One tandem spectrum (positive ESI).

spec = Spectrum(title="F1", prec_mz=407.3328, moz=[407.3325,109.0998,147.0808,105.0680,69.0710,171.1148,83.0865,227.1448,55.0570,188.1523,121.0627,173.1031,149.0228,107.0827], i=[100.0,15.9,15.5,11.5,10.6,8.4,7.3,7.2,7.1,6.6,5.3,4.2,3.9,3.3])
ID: Low-mass fragments fit 83.0865 C6H11+, 69.0710 C5H9+. Observed at 10.2 min.

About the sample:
Source given for the study: unidentified soil organisms
MS platform: TripleTOF 5600
Study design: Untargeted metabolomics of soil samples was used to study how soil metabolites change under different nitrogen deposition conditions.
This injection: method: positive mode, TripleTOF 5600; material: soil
Title: Nitrogen deposition soil samples
